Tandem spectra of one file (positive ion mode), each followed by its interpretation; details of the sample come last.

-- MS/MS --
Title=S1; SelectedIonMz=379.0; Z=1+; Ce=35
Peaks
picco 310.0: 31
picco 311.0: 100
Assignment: Reads as inorganic or metal-containing ion. This scan alone may not settle the call. Elutes at 27.6 min.

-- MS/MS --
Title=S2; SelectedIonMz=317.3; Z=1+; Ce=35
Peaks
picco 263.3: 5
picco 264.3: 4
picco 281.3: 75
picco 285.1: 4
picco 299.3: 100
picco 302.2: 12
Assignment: Ion formula probably C18H38NO3+. The selected precursor is its M+1 isotope peak. Elutes at 30.4 min.

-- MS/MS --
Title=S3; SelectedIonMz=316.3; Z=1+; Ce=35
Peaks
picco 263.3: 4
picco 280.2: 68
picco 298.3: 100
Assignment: Ion formula probably C18H38NO3+. This scan alone may not settle the call. Elutes at 30.4 min.

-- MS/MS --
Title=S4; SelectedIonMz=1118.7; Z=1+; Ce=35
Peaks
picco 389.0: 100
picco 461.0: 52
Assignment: Ion formula probably C60H96N9O11+. Another ion of the same compound would help confirm this. Elutes at 27.8 min.

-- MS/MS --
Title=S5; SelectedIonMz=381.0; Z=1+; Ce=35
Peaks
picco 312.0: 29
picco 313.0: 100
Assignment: Reads as inorganic or metal-containing ion. This scan alone may not settle the call. Elutes at 27.9 min.

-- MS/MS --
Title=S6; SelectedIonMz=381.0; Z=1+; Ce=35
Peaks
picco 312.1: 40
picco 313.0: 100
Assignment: Reads as inorganic or metal-containing ion. This scan alone may not settle the call. Elutes at 27.6 min.

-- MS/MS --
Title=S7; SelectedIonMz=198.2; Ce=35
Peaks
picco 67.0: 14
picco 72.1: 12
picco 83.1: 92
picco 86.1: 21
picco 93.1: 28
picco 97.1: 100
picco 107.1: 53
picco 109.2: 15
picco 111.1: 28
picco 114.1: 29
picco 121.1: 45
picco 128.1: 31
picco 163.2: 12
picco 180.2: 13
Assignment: Ion formula probably C12H24NO+. This scan alone may not settle the call. Elutes at 27.6 min.

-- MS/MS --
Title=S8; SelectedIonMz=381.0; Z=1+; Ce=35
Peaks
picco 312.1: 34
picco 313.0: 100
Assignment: Reads as inorganic or metal-containing ion. This scan alone may not settle the call. Elutes at 28.0 min.

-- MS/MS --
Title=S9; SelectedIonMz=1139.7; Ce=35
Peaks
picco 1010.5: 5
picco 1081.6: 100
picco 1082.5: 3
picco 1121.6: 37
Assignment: Tentatively Aureobasidin A, CCC(C)C1NC(=O)C2CCCN2C(=O)C(Cc2ccccc2)N(C)C(=O)C(Cc2ccccc2)NC(=O)C(C(C)C)N(C)C(=O)C(C(C)CC)OC(=O)C(C(C)(C)O)N(C)C(=O)C(CC(C)C)NC(=O)C(C(C)C)N(C)C1=O or a related isomer (C60H92N8O11, [M+K]+). Another ion of the same compound would help confirm this. Elutes at 28.0 min.

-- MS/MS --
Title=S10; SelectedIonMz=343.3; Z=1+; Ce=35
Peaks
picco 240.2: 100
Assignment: Composition C19H39N2O3+; not identified further. This scan alone may not settle the call. Elutes at 30.8 min.

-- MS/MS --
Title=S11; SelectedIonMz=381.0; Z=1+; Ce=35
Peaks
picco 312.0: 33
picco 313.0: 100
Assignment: Reads as inorganic or metal-containing ion. This scan alone may not settle the call. Elutes at 28.1 min.

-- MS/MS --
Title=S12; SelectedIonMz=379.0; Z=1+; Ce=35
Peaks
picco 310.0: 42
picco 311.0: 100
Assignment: Reads as inorganic or metal-containing ion. This scan alone may not settle the call. Elutes at 27.7 min.

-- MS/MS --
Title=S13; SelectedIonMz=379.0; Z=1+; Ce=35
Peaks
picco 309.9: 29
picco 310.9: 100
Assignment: Reads as inorganic or metal-containing ion. This scan alone may not settle the call. Elutes at 32.1 min.

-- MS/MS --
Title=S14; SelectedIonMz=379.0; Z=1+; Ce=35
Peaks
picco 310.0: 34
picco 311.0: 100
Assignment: Reads as inorganic or metal-containing ion. This scan alone may not settle the call. Elutes at 27.6 min.

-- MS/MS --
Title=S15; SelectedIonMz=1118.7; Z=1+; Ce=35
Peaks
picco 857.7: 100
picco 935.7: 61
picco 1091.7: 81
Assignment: Ion formula probably C60H96N9O11+. Another ion of the same compound would help confirm this. Elutes at 27.7 min.

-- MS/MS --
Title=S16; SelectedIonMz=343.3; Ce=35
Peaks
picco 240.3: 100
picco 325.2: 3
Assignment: Composition C19H39N2O3+; not identified further. This scan alone may not settle the call. Elutes at 30.9 min.

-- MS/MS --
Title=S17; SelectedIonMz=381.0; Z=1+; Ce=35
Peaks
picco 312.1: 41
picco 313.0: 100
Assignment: Reads as inorganic or metal-containing ion. This scan alone may not settle the call. Elutes at 27.8 min.

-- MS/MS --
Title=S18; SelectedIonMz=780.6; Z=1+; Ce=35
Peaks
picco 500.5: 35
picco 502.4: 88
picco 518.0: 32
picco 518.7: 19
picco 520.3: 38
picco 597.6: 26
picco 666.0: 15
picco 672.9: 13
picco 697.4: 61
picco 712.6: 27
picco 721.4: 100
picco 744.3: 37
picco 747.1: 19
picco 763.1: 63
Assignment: Ion formula probably C42H80NNaO8P+. Another ion of the same compound would help confirm this. Elutes at 31.1 min.

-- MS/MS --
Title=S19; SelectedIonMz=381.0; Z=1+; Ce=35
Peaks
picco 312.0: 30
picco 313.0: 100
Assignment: Reads as inorganic or metal-containing ion. This scan alone may not settle the call. Elutes at 28.0 min.

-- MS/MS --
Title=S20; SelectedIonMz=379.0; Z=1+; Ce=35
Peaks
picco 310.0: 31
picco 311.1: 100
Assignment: Reads as inorganic or metal-containing ion. This scan alone may not settle the call. Elutes at 27.5 min.

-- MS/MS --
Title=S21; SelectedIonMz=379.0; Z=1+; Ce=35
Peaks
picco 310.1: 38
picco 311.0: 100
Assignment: Reads as inorganic or metal-containing ion. This scan alone may not settle the call. Elutes at 27.6 min.

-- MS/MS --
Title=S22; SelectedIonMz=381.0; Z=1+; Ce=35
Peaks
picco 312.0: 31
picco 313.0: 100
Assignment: Reads as inorganic or metal-containing ion. This scan alone may not settle the call. Elutes at 27.6 min.

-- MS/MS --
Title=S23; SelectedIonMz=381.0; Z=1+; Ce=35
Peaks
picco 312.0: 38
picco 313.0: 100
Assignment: Reads as inorganic or metal-containing ion. This scan alone may not settle the call. Elutes at 27.8 min.

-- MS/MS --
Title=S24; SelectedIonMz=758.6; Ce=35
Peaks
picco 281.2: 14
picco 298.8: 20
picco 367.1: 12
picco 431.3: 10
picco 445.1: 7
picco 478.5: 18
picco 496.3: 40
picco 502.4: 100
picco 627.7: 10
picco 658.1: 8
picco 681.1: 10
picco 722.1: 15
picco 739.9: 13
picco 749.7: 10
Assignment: Ion formula probably C42H81NO8P+. Likely class: Glycerophospholipids. This scan alone may not settle the call. Elutes at 29.5 min.

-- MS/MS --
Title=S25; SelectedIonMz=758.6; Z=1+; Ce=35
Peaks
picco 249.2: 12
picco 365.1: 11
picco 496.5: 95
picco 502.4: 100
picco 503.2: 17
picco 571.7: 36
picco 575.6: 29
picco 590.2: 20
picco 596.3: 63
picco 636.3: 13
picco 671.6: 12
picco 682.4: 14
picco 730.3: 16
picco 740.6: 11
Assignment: C42H81NO8P+; most likely C42H80NO8P as [M+H]+. No structure assigned. This scan alone may not settle the call. Elutes at 31.3 min.

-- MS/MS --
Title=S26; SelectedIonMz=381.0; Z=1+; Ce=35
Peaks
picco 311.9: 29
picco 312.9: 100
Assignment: Reads as inorganic or metal-containing ion. This scan alone may not settle the call. Elutes at 27.5 min.

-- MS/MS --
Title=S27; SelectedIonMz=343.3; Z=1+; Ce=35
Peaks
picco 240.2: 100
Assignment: Composition C19H39N2O3+; not identified further. This scan alone may not settle the call. Elutes at 30.8 min.

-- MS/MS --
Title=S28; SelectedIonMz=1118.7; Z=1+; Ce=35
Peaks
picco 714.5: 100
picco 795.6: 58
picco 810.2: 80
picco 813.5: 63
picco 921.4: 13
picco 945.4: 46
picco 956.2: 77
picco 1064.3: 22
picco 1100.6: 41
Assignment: Ion formula probably C60H96N9O11+. Another ion of the same compound would help confirm this. Elutes at 27.9 min.

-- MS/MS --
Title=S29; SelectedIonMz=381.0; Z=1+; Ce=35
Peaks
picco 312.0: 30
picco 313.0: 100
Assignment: Reads as inorganic or metal-containing ion. This scan alone may not settle the call. Elutes at 27.6 min.

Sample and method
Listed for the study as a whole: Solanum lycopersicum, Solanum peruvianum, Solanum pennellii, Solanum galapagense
Instrument: LTQ-FT (Thermo Fisher Scientific)
Run details: tissue: fruit; organism: Solanum galapagense; cultivar: LA1408
Dataset: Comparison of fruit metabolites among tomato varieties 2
